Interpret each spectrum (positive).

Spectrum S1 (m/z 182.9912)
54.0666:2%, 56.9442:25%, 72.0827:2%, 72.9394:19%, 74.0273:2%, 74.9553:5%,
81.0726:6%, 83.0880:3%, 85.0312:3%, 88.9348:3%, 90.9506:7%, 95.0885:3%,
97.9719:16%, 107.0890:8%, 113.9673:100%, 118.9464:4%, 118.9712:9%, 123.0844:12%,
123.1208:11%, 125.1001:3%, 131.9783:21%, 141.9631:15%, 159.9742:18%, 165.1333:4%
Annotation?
Likely inorganic or metal-containing ion. It comes off at 381 s.

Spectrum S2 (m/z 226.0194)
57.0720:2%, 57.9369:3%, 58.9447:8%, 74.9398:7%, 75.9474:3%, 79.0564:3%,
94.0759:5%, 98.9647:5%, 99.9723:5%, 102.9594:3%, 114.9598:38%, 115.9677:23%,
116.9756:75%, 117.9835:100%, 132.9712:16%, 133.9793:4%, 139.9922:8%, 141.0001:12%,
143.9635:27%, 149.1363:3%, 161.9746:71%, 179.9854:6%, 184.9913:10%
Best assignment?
Likely inorganic or metal-containing ion. It comes off at 385 s.

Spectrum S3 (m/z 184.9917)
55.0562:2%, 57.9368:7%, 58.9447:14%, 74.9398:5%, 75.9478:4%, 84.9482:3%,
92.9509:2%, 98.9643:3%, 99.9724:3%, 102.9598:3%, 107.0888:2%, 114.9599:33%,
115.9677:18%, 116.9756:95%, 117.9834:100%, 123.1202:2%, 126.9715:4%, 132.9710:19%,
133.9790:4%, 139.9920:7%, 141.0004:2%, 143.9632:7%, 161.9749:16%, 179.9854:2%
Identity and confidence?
Likely inorganic or metal-containing ion. It comes off at 382 s.

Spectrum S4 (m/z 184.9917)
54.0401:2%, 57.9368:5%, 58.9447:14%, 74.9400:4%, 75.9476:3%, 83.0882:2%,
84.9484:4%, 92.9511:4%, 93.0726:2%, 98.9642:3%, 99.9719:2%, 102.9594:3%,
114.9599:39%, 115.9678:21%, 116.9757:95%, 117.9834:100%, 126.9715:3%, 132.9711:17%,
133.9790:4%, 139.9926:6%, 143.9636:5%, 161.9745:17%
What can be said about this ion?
Likely inorganic or metal-containing ion. It comes off at 386 s.

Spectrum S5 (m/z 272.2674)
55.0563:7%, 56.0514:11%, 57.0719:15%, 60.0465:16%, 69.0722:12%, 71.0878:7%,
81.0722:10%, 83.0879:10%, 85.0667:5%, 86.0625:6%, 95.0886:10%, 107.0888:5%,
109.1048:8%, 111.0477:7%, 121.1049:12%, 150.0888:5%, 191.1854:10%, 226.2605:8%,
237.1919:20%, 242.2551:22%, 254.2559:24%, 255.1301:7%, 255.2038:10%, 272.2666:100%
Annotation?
Neutral losses: H2O to 254.2559, CH2O2 to 226.2605. It comes off at 390 s.

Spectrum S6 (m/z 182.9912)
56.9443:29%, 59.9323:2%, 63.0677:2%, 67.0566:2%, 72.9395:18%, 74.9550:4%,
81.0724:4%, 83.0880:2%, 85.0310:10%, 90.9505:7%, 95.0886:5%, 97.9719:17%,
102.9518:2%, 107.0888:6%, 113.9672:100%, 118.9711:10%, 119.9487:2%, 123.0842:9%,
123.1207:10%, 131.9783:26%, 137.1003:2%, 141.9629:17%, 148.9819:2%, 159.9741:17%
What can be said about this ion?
Likely inorganic or metal-containing ion. It comes off at 384 s.

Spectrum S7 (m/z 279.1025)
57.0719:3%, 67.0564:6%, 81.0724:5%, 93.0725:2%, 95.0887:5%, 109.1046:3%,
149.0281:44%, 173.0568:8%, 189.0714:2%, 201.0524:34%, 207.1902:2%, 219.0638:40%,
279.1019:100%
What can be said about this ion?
Tentative composition C10H19N2O5S+. The call may need more than this one scan. It comes off at 395 s.

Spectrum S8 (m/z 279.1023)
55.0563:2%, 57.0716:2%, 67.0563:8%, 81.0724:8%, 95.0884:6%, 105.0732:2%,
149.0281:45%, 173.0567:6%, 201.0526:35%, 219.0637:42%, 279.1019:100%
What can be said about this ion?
Tentative composition C10H19N2O5S+. The call may need more than this one scan. It comes off at 379 s.

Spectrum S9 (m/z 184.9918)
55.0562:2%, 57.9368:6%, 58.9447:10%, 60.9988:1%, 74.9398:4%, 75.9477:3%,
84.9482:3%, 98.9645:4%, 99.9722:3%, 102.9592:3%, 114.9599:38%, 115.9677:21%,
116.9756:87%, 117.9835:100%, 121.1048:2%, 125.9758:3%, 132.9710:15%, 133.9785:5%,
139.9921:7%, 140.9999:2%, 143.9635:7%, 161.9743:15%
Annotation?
Likely inorganic or metal-containing ion. It comes off at 390 s.

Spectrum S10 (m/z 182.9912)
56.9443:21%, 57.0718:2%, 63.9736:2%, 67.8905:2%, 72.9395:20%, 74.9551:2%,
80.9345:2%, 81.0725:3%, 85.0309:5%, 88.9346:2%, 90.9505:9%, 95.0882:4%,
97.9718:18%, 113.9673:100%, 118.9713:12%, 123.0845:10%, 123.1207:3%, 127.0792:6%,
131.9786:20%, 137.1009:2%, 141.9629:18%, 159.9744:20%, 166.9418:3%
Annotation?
Likely inorganic or metal-containing ion. It comes off at 388 s.

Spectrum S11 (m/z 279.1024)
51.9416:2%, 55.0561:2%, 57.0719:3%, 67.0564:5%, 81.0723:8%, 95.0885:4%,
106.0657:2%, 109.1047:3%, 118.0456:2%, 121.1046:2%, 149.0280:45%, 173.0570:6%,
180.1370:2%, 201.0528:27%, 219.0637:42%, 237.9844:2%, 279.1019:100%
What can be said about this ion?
Tentative composition C18H15O3+. May be an in-source fragment. It comes off at 391 s.

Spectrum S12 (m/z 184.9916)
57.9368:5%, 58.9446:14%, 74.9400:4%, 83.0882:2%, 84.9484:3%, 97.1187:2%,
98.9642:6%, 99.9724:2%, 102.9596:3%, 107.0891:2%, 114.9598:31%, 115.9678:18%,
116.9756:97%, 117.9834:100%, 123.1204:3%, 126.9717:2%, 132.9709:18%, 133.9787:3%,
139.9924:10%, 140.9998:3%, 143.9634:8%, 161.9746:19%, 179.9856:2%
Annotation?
Likely inorganic or metal-containing ion. It comes off at 378 s.

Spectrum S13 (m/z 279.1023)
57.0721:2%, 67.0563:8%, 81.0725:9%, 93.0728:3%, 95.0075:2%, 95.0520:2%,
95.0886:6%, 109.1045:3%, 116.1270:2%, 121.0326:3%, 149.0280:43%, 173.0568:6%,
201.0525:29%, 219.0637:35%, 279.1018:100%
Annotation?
Tentative composition C18H15O3+. May be an in-source fragment. Some main peaks are unassigned, so the spectrum may be mixed. It comes off at 383 s.

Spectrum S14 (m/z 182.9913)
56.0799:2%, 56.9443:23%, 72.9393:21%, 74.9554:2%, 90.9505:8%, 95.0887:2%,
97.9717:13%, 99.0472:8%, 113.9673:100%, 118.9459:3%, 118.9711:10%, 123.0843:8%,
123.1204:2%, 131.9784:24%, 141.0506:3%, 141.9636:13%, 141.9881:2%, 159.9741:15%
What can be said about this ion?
Likely inorganic or metal-containing ion. It comes off at 391 s.

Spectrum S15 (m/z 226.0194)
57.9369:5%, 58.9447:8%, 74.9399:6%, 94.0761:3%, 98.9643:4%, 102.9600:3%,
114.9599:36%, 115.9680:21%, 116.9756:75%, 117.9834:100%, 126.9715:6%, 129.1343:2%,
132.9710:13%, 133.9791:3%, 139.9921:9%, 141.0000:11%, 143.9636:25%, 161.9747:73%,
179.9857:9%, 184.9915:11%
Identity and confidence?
Likely inorganic or metal-containing ion. It comes off at 388 s.

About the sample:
Organism: Mus musculus
Mass spectrometer: Q Exactive
Dataset: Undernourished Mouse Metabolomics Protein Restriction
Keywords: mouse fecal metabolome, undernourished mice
